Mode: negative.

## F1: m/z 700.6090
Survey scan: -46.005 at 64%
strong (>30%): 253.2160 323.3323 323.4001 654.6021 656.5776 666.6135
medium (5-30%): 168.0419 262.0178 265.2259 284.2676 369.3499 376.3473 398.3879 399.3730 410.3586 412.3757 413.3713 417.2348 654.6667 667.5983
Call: Tentative composition C41H82NO7-. This ion alone may not settle the call. Eluted at 325 s. Energy setting: 20.

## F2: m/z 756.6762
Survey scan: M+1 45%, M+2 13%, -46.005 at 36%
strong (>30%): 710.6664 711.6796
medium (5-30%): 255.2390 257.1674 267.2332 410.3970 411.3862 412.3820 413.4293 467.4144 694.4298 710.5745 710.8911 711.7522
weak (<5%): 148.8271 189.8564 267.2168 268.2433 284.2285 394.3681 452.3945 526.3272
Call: Tentative composition C45H90NO7-. Likely class: Sphingolipids. Eluted at 382 s. Energy setting: 20.
Assigned peaks: 267.2332 C17H31O2-; 410.3970 C26H52NO2-; 412.3820 C25H50NO3-; 710.6664 C44H88NO5- (loss of CH2O2)

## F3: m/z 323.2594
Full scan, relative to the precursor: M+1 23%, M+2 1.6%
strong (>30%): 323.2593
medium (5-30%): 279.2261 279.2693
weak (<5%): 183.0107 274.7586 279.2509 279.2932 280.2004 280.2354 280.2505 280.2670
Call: Tentative composition C20H35O3-. This scan alone may not settle the call. Eluted at 153 s. Energy setting: 20.

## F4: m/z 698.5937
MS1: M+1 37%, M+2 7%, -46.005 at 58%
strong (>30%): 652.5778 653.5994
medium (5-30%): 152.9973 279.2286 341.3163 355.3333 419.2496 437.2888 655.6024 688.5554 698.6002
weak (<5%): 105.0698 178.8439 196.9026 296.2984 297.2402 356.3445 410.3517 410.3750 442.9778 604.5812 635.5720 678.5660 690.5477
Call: Tentative composition C41H80NO7-. Eluted at 310 s. Energy setting: 20.

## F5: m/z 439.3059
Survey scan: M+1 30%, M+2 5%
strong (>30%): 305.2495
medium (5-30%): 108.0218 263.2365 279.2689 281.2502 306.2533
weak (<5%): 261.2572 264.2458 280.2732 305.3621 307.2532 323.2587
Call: Tentative composition C25H43O6-. This ion alone may not settle the call. Eluted at 153 s. Energy setting: 20.
Assigned peaks: 263.2365 C18H31O-; 279.2689 C19H35O-; 281.2502 C18H33O2-; 305.2495 C20H33O2-

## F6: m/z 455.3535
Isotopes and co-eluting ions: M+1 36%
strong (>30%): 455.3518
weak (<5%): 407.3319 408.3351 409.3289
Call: The ion is C30H47O3-. This scan alone may not settle the call. Eluted at 142 s. Energy setting: 20.
Ranked candidates for C30H48O3 [M-H]-: Betulinic Acid, C=C(C)C1CCC2(C(=O)O)CCC3(C)C(CCC4C5(C)CCC(O)C(C)(C)C5CCC43C)C12 (0.13); Ursolic acid, CC1CCC2(C(=O)O)CCC3(C)C(=CCC4C5(C)CCC(O)C(C)(C)C5CCC43C)C2C1C (0.04); none of these (0.83)
Assigned peaks: 407.3319 C29H43O- (loss of CH4O2); 455.3518 precursor

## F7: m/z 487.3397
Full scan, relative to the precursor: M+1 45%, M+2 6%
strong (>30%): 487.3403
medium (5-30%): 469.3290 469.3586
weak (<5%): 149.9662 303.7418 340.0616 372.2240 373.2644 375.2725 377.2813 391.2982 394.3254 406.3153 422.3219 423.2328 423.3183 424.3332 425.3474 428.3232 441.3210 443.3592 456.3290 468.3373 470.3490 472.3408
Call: Tentative composition C30H47O5-. Eluted at 59 s. Energy setting: 20.

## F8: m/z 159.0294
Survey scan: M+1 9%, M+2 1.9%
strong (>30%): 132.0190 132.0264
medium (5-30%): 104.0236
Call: Tentative composition C6H7O5-. Much of the strong signal is not assigned to this ion. Eluted at 17 s. Energy setting: 20.

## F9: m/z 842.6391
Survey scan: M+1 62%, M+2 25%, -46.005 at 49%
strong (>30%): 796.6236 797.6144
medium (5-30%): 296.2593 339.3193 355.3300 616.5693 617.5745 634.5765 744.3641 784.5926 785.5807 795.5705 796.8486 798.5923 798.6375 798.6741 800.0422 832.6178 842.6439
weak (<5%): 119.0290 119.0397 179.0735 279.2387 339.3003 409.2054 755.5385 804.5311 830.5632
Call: Tentative composition C47H88NO11-. Eluted at 297 s. Energy setting: 20.
Assigned peaks: 296.2593 C18H34NO2-; 409.2054 C18H33O10-; 616.5693 C40H74NO3-; 634.5765 C40H76NO4-; 784.5926 C44H82NO10- (loss of C3H6O); 785.5807 C44H81O11- (loss of C3H7N); 796.6236 C46H86NO9- (loss of CH2O2); 797.6144 C46H85O10- (loss of CH3NO); 842.6439 precursor

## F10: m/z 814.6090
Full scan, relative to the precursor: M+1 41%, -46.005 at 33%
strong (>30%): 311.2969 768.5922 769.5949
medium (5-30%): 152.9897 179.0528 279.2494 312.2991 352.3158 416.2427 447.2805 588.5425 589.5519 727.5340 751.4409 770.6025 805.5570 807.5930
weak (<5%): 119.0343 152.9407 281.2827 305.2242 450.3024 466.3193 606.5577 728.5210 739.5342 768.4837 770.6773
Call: Tentative composition C45H84NO11-. Likely class: Sphingolipids. Eluted at 273 s. Energy setting: 20.
Assigned peaks: 119.0343 C4H7O4-; 311.2969 C20H39O2-; 416.2427 C24H34NO5-; 466.3193 C26H44NO6-; 589.5519 C39H73O3-; 727.5340 C41H75O10- (loss of C4H9NO); 739.5342 C42H75O10- (loss of C3H9NO); 768.5922 C44H82NO9- (loss of CH2O2)

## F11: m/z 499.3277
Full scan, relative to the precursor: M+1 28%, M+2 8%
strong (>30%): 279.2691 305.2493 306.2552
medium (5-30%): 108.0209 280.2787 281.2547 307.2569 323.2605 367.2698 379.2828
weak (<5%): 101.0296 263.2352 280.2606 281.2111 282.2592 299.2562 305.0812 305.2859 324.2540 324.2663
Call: Tentative composition C27H47O8-. Eluted at 154 s. Energy setting: 20.
Assigned peaks: 279.2691 C19H35O-; 305.2493 C20H33O2-; 323.2605 C20H35O3-; 367.2698 C18H39O7-; 379.2828 C23H39O4-

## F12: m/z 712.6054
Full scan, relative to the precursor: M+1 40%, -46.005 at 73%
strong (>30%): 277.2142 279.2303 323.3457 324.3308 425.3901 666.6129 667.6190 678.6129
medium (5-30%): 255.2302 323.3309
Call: Tentative composition C42H82NO7-. Much of the strong signal is not assigned to this ion. Eluted at 326 s. Energy setting: 20.

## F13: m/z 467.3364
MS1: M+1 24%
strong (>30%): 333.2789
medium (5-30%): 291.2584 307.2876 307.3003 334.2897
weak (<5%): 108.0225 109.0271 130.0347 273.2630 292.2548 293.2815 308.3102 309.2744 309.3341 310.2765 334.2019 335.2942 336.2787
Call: Tentative composition C27H47O6-. This ion alone may not settle the call. Eluted at 174 s. Energy setting: 20.
Assigned peaks: 307.3003 C21H39O-; 333.2789 C22H37O2-

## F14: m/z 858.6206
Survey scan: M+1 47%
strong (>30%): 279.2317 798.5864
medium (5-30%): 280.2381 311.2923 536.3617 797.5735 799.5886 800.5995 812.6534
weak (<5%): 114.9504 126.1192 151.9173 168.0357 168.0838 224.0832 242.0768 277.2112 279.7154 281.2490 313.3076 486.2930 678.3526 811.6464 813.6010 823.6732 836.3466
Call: The ion is C47H89NO10P-. This scan alone may not settle the call. Eluted at 308 s. Energy setting: 20.

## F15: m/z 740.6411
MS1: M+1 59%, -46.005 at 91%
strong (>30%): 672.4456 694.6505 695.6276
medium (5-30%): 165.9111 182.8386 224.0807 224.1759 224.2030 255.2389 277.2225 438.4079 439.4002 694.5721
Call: Tentative composition C44H86NO7-. This scan alone may not settle the call. Much of the strong signal is not assigned to this ion. Eluted at 357 s. Energy setting: 20.

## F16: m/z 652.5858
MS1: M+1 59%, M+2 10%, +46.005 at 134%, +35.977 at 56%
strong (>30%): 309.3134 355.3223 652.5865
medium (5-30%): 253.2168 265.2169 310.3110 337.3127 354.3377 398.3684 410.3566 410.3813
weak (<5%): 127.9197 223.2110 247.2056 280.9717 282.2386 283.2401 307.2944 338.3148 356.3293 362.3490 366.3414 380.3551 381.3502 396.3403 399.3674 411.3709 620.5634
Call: Tentative composition C40H78NO5-. Eluted at 311 s. Energy setting: 20.
Assigned peaks: 247.2056 C17H27O-; 253.2168 C16H29O2-; 265.2169 C17H29O2-; 309.3134 C21H41O-; 310.3110 C20H40NO-; 337.3127 C22H41O2-; 354.3377 C22H44NO2-; 355.3223 C22H43O3-; 380.3551 C24H46NO2-; 620.5634 C39H74NO4- (loss of CH4O); 652.5865 precursor

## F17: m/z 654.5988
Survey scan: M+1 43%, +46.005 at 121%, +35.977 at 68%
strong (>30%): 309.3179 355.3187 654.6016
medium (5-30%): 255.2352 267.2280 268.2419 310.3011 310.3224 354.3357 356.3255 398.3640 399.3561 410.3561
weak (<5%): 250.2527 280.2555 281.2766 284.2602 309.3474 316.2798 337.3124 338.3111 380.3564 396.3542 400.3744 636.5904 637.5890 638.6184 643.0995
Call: C40H80NO5-; most likely C40H81NO5 as [M-H]-. No structure assigned. This scan alone may not settle the call. Eluted at 322 s. Energy setting: 20.
Assigned peaks: 250.2527 C17H32N-; 284.2602 C17H34NO2-; 309.3179 C21H41O-; 337.3124 C22H41O2-; 354.3357 C22H44NO2-; 355.3187 C22H43O3-; 398.3640 C24H48NO3-; 636.5904 C40H78NO4- (loss of H2O); 654.6016 precursor

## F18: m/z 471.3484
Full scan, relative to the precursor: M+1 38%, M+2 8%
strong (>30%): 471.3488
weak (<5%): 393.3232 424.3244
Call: Tentative composition C30H47O4-. This scan alone may not settle the call. Eluted at 104 s. Energy setting: 20.

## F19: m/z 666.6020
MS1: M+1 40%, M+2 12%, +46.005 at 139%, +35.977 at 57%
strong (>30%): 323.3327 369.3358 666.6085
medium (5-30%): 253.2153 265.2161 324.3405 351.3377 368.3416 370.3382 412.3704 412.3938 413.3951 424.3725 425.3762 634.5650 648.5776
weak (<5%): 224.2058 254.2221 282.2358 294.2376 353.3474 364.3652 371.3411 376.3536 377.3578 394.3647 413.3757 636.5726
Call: Tentative composition C41H80NO5-. Eluted at 328 s. Energy setting: 20.
Assigned peaks: 253.2153 C16H29O2-; 265.2161 C17H29O2-; 323.3327 C22H43O-; 369.3358 C23H45O3-; 666.6085 precursor

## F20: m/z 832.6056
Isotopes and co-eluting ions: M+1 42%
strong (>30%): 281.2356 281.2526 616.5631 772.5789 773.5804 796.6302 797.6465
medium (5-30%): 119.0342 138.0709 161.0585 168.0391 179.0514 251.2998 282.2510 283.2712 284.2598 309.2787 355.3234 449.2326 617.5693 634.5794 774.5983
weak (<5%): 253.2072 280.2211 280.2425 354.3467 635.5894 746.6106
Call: The ion is C45H87NO10P-. Eluted at 298 s. Energy setting: 20.

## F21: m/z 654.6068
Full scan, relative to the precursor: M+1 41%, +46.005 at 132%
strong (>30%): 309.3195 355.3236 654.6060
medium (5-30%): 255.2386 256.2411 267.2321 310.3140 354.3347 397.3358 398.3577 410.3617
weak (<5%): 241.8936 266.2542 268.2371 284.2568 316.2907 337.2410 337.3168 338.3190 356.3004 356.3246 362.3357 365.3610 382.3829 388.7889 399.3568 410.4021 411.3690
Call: C40H80NO5-; most likely C40H81NO5 as [M-H]-. No structure assigned. Likely class: Sphingolipids. Eluted at 324 s. Energy setting: 20.
Assigned peaks: 267.2321 C17H31O2-; 284.2568 C17H34NO2-; 354.3347 C22H44NO2-; 410.3617 C25H48NO3-; 654.6060 precursor

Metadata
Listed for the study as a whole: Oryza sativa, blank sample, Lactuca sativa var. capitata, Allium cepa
Mass spectrometer: Waters Xevo G2 Q-Tof
Run details: growth med: soil (promix and vermiculite); organism: Sesamum indicum; tissue: leaf, stem
Dataset: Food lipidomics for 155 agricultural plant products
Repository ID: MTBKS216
